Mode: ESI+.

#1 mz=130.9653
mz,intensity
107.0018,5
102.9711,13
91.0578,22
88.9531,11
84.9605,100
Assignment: Likely inorganic or metal-containing ion. Estimated probability 0.65. RT = 0.5 min

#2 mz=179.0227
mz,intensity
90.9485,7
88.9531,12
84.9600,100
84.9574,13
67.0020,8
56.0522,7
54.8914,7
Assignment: Likely inorganic or metal-containing ion. Estimated probability 0.65. RT = 0.5 min

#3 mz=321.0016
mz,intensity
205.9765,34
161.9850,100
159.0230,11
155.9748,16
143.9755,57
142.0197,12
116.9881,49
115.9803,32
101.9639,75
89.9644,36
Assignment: Likely inorganic or metal-containing ion. Estimated probability 0.65. RT = 0.7 min

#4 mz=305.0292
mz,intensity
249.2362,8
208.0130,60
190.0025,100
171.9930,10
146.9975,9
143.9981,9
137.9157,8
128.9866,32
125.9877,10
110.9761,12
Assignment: Likely metal adduct ion. Estimated probability 0.67. RT = 0.7 min

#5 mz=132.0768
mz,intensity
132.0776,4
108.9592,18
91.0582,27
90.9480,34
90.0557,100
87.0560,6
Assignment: Tentatively Creatine, CN(CC(=O)O)C(=N)N (C4H9N3O2, [M+H]+). Likely class: Carboxylic acids and derivatives. Estimated probability 0.66. RT = 0.9 min.
Ranked candidates for C4H9N3O2 [M+H]+: 0.66 Creatine, CN(CC(=O)O)C(=N)N; 0.34 none of these
Annotated peaks: 132.0776 C4H10N3O2+ precursor; 90.0557 C3H8NO2+ (CH2N2 lost); 87.0560 C3H7N2O+ (CH3NO lost)

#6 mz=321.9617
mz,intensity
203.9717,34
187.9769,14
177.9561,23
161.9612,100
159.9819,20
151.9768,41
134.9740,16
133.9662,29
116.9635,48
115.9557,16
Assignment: Likely inorganic or metal-containing ion. Estimated probability 0.80. RT = 1.0 min

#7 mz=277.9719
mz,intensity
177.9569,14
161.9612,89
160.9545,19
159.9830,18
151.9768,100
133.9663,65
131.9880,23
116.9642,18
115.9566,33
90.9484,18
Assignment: Likely inorganic or metal-containing ion. Estimated probability 0.80. RT = 1.0 min

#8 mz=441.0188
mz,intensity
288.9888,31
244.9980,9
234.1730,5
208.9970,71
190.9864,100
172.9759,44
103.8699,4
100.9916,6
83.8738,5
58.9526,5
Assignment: Likely inorganic or metal-containing ion. Estimated probability 0.80. RT = 1.0 min

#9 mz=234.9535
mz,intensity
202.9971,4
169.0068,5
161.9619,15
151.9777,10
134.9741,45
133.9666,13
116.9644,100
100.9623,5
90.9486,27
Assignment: Likely inorganic or metal-containing ion. Estimated probability 0.65. RT = 1.0 min

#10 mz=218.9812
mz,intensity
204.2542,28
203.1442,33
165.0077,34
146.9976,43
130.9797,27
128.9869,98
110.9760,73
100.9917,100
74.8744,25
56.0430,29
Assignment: Candidate ion formulas, none certain: C3H9O7P2+, score 0.28. RT = 1.0 min

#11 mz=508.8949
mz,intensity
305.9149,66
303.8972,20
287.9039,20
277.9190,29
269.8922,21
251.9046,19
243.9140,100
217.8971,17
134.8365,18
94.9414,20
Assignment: Likely inorganic or metal-containing ion. Estimated probability 0.65. RT = 1.0 min

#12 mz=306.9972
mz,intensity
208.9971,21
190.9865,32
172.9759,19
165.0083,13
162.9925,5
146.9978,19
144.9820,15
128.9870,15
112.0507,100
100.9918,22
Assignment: Likely calcium adduct ion: CaC8H11O10+. A better scan would help confirm this. Estimated probability 0.90. RT = 1.1 min

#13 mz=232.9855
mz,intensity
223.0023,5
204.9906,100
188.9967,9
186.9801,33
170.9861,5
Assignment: Likely inorganic or metal-containing ion. Estimated probability 0.80. RT = 1.2 min

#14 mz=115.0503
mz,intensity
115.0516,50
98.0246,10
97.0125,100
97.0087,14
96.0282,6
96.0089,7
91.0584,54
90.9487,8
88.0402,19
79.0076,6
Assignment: C4H7N2O2+; most likely C4H6N2O2 as [M+H]+. No structure assigned. Some main peaks are unassigned, so the spectrum may be mixed. RT = 1.2 min

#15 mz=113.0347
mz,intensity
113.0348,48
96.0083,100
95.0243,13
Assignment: C4H5N2O2+; most likely C4H4N2O2 as [M+H]+. No structure assigned. A better scan would help confirm this. Estimated probability 0.92. RT = 1.2 min.
Ranked candidates for C4H4N2O2 [M+H]+: 0.43 Uracil, O=c1cc[nH]c(=O)[nH]1; 0.06 Cellocidin, NC(=O)C#CC(N)=O; 0.51 none of these
Annotated peaks: 113.0348 C4H5N2O2+ precursor; 96.0083 C4H2NO2+ (NH3 lost); 95.0243 C4H3N2O+ (H2O lost)

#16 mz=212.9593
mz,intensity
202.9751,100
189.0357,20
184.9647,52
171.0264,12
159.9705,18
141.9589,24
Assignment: Best ion formula, uncertain: C5H4ClN2NaO2P+. Some main peaks are unassigned, so the spectrum may be mixed. RT = 1.3 min

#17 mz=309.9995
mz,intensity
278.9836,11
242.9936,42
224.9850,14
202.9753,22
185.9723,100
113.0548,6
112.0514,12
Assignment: Candidate ion formulas, none certain: C9H10Cl2N3O5+, score 0.60. Top candidate: [M+H]+ of C9H9Cl2N3O5. Assuming C9H10Cl2N3O5+: fragments: 242.9936 C6H9Cl2N2O4+, 185.9723 C4H6Cl2NO3+, 112.0514 C4H6N3O+. RT = 1.3 min

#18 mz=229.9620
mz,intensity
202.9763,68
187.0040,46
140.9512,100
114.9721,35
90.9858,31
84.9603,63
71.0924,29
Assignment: Likely inorganic or metal-containing ion. Estimated probability 0.65. RT = 1.3 min

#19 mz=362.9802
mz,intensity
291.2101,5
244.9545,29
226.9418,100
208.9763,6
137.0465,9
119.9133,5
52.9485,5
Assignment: Likely inorganic or metal-containing ion. Estimated probability 0.80. RT = 1.7 min

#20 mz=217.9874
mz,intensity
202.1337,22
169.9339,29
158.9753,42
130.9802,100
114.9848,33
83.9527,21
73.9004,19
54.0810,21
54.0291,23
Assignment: Likely inorganic or metal-containing ion. Estimated probability 0.65. RT = 2.0 min

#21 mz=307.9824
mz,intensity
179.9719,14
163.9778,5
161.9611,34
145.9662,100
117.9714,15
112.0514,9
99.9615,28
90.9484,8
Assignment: Likely inorganic or metal-containing ion. Estimated probability 0.80. RT = 2.2 min

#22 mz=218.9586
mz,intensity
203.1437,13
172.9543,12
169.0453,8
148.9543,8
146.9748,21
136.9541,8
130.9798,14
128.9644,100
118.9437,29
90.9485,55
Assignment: Likely inorganic or metal-containing ion. Estimated probability 0.65. RT = 2.2 min

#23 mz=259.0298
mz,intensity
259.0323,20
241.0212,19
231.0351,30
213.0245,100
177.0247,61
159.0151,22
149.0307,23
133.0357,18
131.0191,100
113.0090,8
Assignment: Losses from the precursor: CO to 231.0351, CH2O2 to 213.0245. RT = 2.2 min

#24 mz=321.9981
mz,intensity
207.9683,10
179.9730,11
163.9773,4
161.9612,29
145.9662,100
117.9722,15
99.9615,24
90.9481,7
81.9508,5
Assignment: Likely inorganic or metal-containing ion. Estimated probability 0.80. RT = 2.2 min

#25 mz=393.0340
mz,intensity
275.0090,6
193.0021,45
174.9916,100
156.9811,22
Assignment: Candidate ion formulas, none certain: C10H19O12P2+, score 0.19. RT = 2.2 min

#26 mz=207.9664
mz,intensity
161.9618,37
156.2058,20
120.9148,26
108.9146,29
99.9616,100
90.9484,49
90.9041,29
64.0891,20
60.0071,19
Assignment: Likely inorganic or metal-containing ion. Estimated probability 0.65. RT = 2.2 min

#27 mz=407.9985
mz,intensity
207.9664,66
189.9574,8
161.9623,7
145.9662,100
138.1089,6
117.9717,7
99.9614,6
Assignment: Likely inorganic or metal-containing ion. Estimated probability 0.65. RT = 2.2 min

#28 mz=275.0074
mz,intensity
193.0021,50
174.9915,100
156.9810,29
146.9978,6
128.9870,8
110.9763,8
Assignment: Likely metal adduct ion. Estimated probability 0.89. RT = 2.2 min

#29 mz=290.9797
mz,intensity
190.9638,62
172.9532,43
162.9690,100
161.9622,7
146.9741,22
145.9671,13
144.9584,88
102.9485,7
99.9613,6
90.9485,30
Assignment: Likely inorganic or metal-containing ion. Estimated probability 0.80. RT = 2.2 min

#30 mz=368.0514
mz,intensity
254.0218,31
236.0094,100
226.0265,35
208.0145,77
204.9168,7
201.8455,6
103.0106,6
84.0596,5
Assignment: Losses from the precursor: C5H8O4 to 236.0094. Candidate ion formulas, none certain: C17H10N3O7+, score 0.51. Top candidate: [M+H]+ of C17H9N3O7. RT = 4.0 min

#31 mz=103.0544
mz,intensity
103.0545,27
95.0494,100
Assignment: Best ion formula, uncertain: C8H7+. This ion alone may not settle the call. Some main peaks are unassigned, so the spectrum may be mixed. RT = 4.4 min

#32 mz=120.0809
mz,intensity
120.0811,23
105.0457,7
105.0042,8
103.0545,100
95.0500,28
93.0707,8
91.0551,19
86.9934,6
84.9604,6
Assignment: Best ion formula, uncertain: C8H10N+. The call may need more than this one scan. Estimated probability 0.82. RT = 4.5 min.
Annotated peaks: 120.0811 C8H10N+ precursor; 103.0545 C8H7+ (NH3 lost); 93.0707 C7H9+ (HCN lost); 91.0551 C7H7+ (CH3N lost)

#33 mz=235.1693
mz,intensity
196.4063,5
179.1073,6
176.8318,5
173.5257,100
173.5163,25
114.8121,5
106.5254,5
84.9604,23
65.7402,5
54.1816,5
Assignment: Best ion formula, uncertain: C15H23O2+. Some main peaks are unassigned, so the spectrum may be mixed. RT = 8.1 min

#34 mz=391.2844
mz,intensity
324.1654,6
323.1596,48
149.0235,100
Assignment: C24H39O4+; most likely C24H38O4 as [M+H]+. No structure assigned. Estimated probability 0.86. RT = 10.0 min.
Ranked candidates for C24H38O4 [M+H]+: 0.06 Dioctyl Phthalate, CCCCCCCCOC(=O)c1ccccc1C(=O)OCCCCCCCC; 0.05 Diisooctyl phthalate, CC(C)CCCCCOC(=O)c1ccccc1C(=O)OCCCCCC(C)C; 0.04 Di-n-2-propylpentylphthalate, CCCC(CCC)COC(=O)c1ccccc1C(=O)OCC(CCC)CCC; 0.85 none of these
Annotated peaks: 149.0235 C8H5O3+

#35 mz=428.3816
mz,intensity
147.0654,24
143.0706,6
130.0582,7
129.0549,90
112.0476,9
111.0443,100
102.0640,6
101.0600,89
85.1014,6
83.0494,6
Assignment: [M+H]+ of C26H50O4; a weak lead is 2-dodecanoyloxyethyl dodecanoate, CCCCCCCCCCCC(=O)OCCOC(=O)CCCCCCCCCCC or something close to it. Likely class: Fatty Acyls. The selected precursor is its M+1 isotope peak. Estimated probability 0.51. RT = 10.7 min

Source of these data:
Mass spectrometer: Thermo Fusion
Run type: standard
Material: metabolite standards
Title: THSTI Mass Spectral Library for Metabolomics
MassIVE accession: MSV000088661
